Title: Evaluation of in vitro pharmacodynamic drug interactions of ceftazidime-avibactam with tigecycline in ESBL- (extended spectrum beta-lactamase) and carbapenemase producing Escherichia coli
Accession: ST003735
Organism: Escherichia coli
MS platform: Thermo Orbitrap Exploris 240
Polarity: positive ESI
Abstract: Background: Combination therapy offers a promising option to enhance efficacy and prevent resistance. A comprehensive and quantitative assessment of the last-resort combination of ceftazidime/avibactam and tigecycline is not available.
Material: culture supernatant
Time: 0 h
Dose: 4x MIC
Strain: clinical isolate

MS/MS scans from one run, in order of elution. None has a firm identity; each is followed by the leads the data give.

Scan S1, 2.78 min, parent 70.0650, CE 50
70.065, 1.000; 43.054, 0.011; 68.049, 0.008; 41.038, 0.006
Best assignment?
Precursor loses HCN to 43.054. Assigned ions: 43.054 C3H7+, 41.038 C3H5+. Ion formula C4H8N+; adduct and structure open. May be an in-source fragment.

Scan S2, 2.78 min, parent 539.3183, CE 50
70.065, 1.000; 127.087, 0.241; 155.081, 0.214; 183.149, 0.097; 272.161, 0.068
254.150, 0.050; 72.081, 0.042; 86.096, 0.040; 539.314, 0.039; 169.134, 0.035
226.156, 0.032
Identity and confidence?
Peaks explained: 127.087 C6H11N2O+, 70.065 C4H8N+. Tentatively CCC(C)C(NC(=O)C1CCCN1C(=O)CN)C(=O)NCC(=O)N1CCCC1C(=O)NC(C(=O)O)C(C)C or a related isomer (C25H42N6O7, [M+H]+). Likely class: Polypeptides.
Possible structures for C25H42N6O7 [M+H]+ (probability): CCC(C)C(NC(=O)C1CCCN1C(=O)CN)C(=O)NCC(=O)N1CCCC1C(=O)NC(C(=O)O)C(C)C (0.17) | CC(C)CC(NC(=O)C1CCCN1C(=O)CN)C(=O)NCC(=O)N1CCCC1C(=O)NC(C(=O)O)C(C)C (in silico) (0.05) | none of these (0.78)

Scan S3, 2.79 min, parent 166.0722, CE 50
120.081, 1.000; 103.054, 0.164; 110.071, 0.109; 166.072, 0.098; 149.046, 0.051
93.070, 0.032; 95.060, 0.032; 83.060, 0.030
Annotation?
Fragment formulas: 149.046 C6H5N4O+, 110.071 C5H8N3+. Tentative composition C6H8N5O+. Much of the strong signal is not assigned to this ion. The spectrum may be mixed.

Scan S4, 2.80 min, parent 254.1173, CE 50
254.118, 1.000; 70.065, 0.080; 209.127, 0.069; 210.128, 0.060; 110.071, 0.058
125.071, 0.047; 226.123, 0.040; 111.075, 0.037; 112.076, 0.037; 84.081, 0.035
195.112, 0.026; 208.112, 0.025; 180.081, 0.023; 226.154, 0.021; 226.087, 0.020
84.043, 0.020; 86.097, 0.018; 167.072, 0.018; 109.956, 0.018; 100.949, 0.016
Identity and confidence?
Precursor loses CO to 226.123, CO2 to 210.128, CH2O2 to 208.112. Low-mass fragments fit 112.076 C6H10NO+, 110.071 C5H8N3+, 70.065 C4H8N+. Possible markers: 110.071 (histidine immonium), 70.065 (proline immonium).

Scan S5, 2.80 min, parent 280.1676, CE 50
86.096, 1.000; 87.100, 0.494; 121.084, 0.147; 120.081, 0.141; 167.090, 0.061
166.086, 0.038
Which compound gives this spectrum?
Tentative composition C11H26N3O3S+. This ion alone may not settle the call. The spectrum may be mixed.

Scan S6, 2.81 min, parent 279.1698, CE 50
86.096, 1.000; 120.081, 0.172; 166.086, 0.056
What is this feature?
Peaks explained: 166.086 C9H12NO2+, 120.081 C8H10N+, 86.096 C5H12N+. Tentatively H-Leu-Phe-OH, CC(C)CC(N)C(=O)NC(Cc1ccccc1)C(=O)O or a related isomer (C15H22N2O3, [M+H]+). Likely class: Carboxylic acids and derivatives.
Possible structures for C15H22N2O3 [M+H]+ (probability): H-Leu-Phe-OH, CC(C)CC(N)C(=O)NC(Cc1ccccc1)C(=O)O (0.53) | H-Ile-Phe, CCC(C)C(N)C(=O)NC(Cc1ccccc1)C(=O)O (0.06) | none of these (0.41)

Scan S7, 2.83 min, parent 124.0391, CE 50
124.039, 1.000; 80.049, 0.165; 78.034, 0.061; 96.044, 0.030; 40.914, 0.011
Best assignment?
Precursor loses CO to 96.044, CO2 to 80.049, CH2O2 to 78.034. Fragment formulas: 96.044 C5H6NO+, 80.049 C5H6N+, 78.034 C5H4N+. [M+H]+ of C6H5NO2, probably nicotinic acid, O=C(O)c1cccnc1. Likely class: Pyridines and derivatives.
Possible structures for C6H5NO2 [M+H]+ (probability): nicotinic acid, O=C(O)c1cccnc1 (0.80) | none of these (0.20)

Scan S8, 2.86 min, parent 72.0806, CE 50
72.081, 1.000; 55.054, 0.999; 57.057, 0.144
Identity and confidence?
Precursor loses NH3 to 55.054. Ion formula C4H10N+; adduct and structure open. May be an in-source fragment.

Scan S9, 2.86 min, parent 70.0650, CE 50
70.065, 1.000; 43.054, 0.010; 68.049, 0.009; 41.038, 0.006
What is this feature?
Precursor loses HCN to 43.054. Peaks explained: 43.054 C3H7+, 41.038 C3H5+. Ion formula C4H8N+; adduct and structure open. May be an in-source fragment.

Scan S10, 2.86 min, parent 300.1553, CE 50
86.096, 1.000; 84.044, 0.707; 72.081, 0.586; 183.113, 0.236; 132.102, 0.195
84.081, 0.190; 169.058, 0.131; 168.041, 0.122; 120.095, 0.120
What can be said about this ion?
Peaks explained: 183.113 C9H15N2O2+, 132.102 C6H14NO2+, 86.096 C5H12N+, 84.081 C5H10N+, 84.044 C4H6NO+, 72.081 C4H10N+. Ion C13H22N3O5+, likely [M+H]+ of C13H21N3O5; structure open.

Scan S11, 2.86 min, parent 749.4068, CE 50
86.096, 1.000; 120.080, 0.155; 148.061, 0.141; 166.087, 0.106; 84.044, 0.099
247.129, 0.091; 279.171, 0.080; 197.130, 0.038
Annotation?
Peaks explained: 148.061 C5H10NO4+, 120.080 C8H10N+, 86.096 C5H12N+. Tentative composition C36H57N6O11+.

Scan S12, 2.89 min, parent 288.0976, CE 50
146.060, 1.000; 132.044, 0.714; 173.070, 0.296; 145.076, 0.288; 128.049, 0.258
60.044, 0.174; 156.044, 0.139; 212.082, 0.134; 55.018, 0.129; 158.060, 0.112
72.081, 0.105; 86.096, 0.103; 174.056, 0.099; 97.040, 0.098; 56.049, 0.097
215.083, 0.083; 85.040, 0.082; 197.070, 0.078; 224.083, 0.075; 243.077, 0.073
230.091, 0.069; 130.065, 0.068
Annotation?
Assigned ions: 173.070 C10H9N2O+, 146.060 C9H8NO+, 145.076 C9H9N2+, 132.044 C8H6NO+. Ion C14H14N3O4+, likely [M+H]+ of C14H13N3O4; structure open.

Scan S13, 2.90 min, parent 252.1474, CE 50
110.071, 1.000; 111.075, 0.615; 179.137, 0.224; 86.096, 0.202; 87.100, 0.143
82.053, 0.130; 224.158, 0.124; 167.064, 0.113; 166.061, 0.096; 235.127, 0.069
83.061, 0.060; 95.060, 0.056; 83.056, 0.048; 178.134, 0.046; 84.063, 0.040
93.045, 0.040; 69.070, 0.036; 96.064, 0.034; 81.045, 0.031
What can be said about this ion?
Low-mass fragments fit 110.071 C5H8N3+, 95.060 C5H7N2+, 86.096 C5H12N+. Possible markers: 110.071 (histidine immonium), 86.096 (leucine or isoleucine immonium). The spectrum may be mixed.

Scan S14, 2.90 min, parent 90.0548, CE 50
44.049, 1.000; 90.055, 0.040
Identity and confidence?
Precursor loses CH2O2 to 44.049. Ion formula C3H8NO2+; adduct and structure open. A better scan would help confirm this.
Possible structures for C3H7NO2 [M+H]+ (probability): Alanine, CC(N)C(=O)O (0.23) | beta-Alanine, NCCC(=O)O (0.03) | Sarcosine, CNCC(=O)O (0.03) | none of these (0.71)

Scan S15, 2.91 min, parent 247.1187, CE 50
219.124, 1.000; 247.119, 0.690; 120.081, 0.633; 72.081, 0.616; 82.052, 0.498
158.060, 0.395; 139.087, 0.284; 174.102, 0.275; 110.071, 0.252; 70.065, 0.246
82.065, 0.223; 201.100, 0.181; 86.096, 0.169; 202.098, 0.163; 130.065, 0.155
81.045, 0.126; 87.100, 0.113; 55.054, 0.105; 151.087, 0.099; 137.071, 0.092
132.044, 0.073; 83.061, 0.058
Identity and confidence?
Precursor loses CO to 219.124, CH3NO to 202.098. Fragments: 219.124 C11H15N4O+, 120.081 C8H10N+, 72.081 C4H10N+. Tentative composition C12H15N4O2+.
Possible structures for C12H14N4O2 [M+H]+ (probability): O=C1NC(Cc2cnc[nH]2)C(=O)N2C=CCCC12 (in silico) (0.08) | CC(C)C=c1[nH]c(=O)c(=Cc2c[nH]cn2)nc1O (0.03) | none of these (0.89)

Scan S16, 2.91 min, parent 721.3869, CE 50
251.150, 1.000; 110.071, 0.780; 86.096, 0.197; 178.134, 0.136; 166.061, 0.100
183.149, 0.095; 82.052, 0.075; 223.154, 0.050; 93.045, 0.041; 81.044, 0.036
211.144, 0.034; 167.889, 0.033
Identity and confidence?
Tentative composition C36H54N6NaO8+. This ion alone may not settle the call.

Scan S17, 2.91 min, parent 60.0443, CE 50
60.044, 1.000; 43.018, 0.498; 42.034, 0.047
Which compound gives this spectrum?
Precursor loses NH3 to 43.018. Assigned ions: 43.018 C2H3O+, 42.034 C2H4N+. Ion formula C2H6NO+; adduct and structure open. Likely class: Carboximidic acids and derivatives.

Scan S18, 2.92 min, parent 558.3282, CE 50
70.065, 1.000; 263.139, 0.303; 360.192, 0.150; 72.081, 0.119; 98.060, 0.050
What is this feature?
Assigned ions: 263.139 C14H19N2O3+, 70.065 C4H8N+. Likely CC(C)C(N)C(=O)NC(C(=O)N1CCCC1C(=O)N1CCCC1C(=O)NC(Cc1ccccc1)C(=O)O)C(C)C or a close isomer (C29H43N5O6, [M+H]+). Likely class: Polypeptides.
Possible structures for C29H43N5O6 [M+H]+ (probability): CC(C)C(N)C(=O)NC(C(=O)N1CCCC1C(=O)N1CCCC1C(=O)NC(Cc1ccccc1)C(=O)O)C(C)C (0.78) | none of these (0.22)

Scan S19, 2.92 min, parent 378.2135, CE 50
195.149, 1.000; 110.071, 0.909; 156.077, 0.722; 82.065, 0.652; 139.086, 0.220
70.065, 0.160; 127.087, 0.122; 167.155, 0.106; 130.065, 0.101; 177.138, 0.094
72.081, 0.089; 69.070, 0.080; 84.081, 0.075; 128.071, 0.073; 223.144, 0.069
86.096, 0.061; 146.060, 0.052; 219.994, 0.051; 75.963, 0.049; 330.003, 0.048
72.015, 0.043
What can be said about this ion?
Low-mass fragments fit 156.077 C6H10N3O2+, 110.071 C5H8N3+, 82.065 C5H8N+. Possible markers: 110.071 (histidine immonium). Tentative formulas, best first: C18H28N5O4+, score 0.24.

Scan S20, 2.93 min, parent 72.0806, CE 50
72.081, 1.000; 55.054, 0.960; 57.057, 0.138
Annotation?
Precursor loses NH3 to 55.054. Ion formula C4H10N+; adduct and structure open. May be an in-source fragment.

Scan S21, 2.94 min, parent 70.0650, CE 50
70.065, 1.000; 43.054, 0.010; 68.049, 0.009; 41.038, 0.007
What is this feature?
Precursor loses HCN to 43.054. Main product ions: 43.054 C3H7+, 41.038 C3H5+. Ion formula C4H8N+; adduct and structure open. May be an in-source fragment.

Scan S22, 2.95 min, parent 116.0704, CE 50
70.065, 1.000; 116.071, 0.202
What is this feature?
Precursor loses CH2O2 to 70.065. C5H9NO2, seen as [M+H]+; assigned to Proline, O=C(O)C1CCCN1. Likely class: Carboxylic acids and derivatives. A better scan would help confirm this.
Possible structures for C5H9NO2 [M+H]+ (probability): Proline, O=C(O)C1CCCN1 (0.90) | none of these (0.10)
